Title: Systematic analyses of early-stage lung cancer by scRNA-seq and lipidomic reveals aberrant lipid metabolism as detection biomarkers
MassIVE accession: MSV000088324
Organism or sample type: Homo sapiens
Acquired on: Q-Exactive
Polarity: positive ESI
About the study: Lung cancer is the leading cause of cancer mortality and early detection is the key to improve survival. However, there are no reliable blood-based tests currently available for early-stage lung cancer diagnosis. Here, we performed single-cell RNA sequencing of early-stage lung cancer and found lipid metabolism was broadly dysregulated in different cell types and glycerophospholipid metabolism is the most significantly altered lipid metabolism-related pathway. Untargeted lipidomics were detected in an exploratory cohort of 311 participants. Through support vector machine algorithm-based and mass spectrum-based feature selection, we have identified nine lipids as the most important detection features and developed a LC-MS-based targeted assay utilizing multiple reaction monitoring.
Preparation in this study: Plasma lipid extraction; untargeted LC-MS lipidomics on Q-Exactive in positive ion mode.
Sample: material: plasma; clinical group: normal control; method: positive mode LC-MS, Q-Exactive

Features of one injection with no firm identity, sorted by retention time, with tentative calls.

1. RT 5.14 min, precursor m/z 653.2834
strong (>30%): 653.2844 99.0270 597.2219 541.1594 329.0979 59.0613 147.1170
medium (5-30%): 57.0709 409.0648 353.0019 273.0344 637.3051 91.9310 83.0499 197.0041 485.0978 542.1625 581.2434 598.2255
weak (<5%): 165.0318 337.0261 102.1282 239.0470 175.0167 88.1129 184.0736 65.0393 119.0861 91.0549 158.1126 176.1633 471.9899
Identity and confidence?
Neutral losses: C4H8 to 597.2219. Small ions: 102.1282 C6H16N+, 59.0613 C2H7N2+, 57.0709 C4H9+. No confident formula. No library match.

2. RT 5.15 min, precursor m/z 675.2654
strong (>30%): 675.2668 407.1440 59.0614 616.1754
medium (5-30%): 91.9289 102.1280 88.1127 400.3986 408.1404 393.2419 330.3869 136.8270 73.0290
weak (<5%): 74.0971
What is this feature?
Small ions: 102.1280 C6H16N+, 88.1127 C5H14N+, 74.0971 C4H12N+, 73.0290 C3H5O2+, 59.0614 C2H7N2+. No confident formula. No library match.

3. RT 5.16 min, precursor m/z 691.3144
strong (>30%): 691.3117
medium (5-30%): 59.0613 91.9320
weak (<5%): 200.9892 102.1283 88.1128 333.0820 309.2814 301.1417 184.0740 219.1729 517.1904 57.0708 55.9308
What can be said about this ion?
Best ion formula, uncertain: C34H54NaO9P2+. This ion alone may not settle the call.
